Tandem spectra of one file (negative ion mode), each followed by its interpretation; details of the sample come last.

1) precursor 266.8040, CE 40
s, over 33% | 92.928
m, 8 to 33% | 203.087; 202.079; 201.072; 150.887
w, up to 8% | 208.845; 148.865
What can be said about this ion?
Probably not a sample metabolite as such: salt cluster ion, Cl5Na4-. (p = 0.96). Elutes at 217 s.

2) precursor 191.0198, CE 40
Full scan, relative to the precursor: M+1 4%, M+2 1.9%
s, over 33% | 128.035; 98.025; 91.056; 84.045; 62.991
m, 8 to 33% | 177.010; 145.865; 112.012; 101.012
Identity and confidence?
The ion is C6H7O7-. A better scan would help confirm this. Some main peaks are unassigned, so the spectrum may be mixed. Elutes at 214 s.

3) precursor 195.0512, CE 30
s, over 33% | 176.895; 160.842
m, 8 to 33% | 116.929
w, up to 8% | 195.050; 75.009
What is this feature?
Ion formula probably C6H11O7-. The spectrum may be mixed. Elutes at 215 s.

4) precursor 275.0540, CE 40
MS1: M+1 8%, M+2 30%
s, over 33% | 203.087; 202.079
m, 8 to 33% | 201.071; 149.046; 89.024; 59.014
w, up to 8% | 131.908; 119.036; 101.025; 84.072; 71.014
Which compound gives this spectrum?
Low-mass fragments fit 149.046 C5H9O5-, 101.025 C4H5O3-, 89.024 C3H5O3-, 71.014 C3H3O2-, 59.014 C2H3O2-. Formula: undetermined. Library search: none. Elutes at 215 s.

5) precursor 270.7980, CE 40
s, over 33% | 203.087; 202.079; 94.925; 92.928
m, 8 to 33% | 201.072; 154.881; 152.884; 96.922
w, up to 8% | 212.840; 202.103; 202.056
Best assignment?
Likely inorganic or metal-containing ion. (p = 0.80). Elutes at 217 s.

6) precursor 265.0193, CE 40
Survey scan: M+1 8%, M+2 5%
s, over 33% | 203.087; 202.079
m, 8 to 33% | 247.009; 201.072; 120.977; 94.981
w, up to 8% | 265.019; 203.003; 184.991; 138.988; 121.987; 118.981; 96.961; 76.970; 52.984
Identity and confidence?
Probably not a sample metabolite as such: calcium adduct ion, CaC11H12NO2Cl-. (p = 0.50). Elutes at 214 s.

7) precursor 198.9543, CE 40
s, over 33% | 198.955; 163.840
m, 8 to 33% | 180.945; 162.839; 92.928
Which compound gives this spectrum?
Likely inorganic or metal-containing ion. (p = 0.80). Elutes at 216 s.

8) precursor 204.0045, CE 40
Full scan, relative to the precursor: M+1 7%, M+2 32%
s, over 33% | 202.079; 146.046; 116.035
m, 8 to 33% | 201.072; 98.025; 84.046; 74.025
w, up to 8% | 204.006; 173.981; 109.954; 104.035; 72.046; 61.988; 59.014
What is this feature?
Formula: undetermined. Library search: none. Elutes at 220 s.

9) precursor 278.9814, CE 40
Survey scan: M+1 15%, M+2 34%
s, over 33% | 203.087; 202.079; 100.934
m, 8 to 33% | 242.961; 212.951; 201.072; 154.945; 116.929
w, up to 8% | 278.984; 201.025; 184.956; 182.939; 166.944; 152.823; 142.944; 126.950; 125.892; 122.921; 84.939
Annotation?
Losses from the precursor: 2 H2O to 242.961, C6H10O5 to 116.929. Formula: undetermined. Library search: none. Elutes at 218 s.

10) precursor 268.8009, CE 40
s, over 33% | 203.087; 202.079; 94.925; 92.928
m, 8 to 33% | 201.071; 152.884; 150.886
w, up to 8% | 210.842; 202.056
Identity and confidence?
Likely inorganic or metal-containing ion. (p = 0.80). Elutes at 217 s.

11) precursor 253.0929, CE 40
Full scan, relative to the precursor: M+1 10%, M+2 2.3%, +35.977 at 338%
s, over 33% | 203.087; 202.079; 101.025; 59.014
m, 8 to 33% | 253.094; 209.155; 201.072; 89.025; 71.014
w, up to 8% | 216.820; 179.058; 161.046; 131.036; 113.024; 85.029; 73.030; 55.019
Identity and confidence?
Peaks explained: 101.025 C4H5O3-, 89.025 C3H5O3-, 71.014 C3H3O2-, 59.014 C2H3O2-. C9H17O8-; most likely C9H18O8 as [M-H]-. No structure assigned. Some main peaks are unassigned, so the spectrum may be mixed. Elutes at 219 s.

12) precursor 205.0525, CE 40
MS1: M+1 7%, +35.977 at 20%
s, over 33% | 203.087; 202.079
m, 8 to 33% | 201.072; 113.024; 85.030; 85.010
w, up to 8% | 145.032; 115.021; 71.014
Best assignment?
Low-mass fragments fit 113.024 C5H5O3-, 85.030 C4H5O2-. Formula: undetermined. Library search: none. Elutes at 215 s.

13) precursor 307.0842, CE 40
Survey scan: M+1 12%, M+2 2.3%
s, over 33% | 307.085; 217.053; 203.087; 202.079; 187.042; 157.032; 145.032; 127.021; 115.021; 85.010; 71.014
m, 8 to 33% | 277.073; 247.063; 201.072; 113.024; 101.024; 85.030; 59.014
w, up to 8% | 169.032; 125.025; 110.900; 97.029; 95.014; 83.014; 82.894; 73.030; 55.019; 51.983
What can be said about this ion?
Losses from the precursor: C2H4O2 to 247.063, C6H10O5 to 145.032, C6H12O6 to 127.021. Low-mass fragments fit 125.025 C6H5O3-, 113.024 C5H5O3-, 101.024 C4H5O3-, 85.030 C4H5O2-, 73.030 C3H5O2-, 71.014 C3H3O2-, 59.014 C2H3O2-. Formula: undetermined. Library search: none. Elutes at 221 s.

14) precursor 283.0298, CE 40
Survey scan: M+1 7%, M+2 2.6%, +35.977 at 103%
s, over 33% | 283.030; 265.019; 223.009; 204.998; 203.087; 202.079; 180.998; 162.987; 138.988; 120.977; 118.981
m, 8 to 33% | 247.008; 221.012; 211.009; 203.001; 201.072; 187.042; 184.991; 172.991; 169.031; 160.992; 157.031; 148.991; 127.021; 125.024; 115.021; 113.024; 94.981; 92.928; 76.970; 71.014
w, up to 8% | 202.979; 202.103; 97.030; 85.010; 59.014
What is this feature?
Losses from the precursor: H2O to 265.019, 2 H2O to 247.008, C2H4O2 to 223.009, C6H10O5 to 120.977. Low-mass fragments fit 125.024 C6H5O3-, 113.024 C5H5O3-, 97.030 C5H5O2-, 71.014 C3H3O2-, 59.014 C2H3O2-. Formula: undetermined. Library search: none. Elutes at 215 s.

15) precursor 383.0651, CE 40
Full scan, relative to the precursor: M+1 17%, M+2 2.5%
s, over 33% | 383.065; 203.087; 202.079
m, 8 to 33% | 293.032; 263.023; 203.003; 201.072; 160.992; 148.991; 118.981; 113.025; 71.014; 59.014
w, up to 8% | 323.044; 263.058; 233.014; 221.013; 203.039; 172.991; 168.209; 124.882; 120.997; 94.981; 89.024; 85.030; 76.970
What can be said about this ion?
Losses from the precursor: C6H12O6 to 203.003. Ranked ion formulas (unconfirmed): C15H16N2O8P- (score 0.80, explains 82%). Top candidate: [M-H]- of C15H17N2O8P. Under C15H16N2O8P-: assigned ions: 323.044 C13H12N2O6P-, 263.023 C11H8N2O4P-, 113.025 C5H5O3-, 89.024 C3H5O3-, 71.014 C3H3O2-, 59.014 C2H3O2-. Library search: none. Elutes at 221 s.

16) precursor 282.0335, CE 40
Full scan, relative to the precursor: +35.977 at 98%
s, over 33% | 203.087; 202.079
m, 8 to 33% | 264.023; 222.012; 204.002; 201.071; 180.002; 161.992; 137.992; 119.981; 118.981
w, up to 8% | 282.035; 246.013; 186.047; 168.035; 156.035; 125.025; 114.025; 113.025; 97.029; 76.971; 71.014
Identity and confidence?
Losses from the precursor: C2H4O2 to 222.012, C6H10O5 to 119.981. Formula: undetermined. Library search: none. Elutes at 214 s.

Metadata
Acquired on: Thermo Orbitrap Exploris 120
Preparation in this study: Cells extracted with cold 80% methanol, sonicated, dried and reconstituted. HILIC (Z-HILIC) LC with Orbitrap Exploris 120, negative ESI, full scan m/z 70-1050 at 120000 resolution, data-dependent MS2.
Sample: run type: pooled QC; chromatography: HILIC; Atlantis Premier BEH Z-HILIC Column (2.1 × 100 mm, 1.7 μm); material: Tumor cells
Title: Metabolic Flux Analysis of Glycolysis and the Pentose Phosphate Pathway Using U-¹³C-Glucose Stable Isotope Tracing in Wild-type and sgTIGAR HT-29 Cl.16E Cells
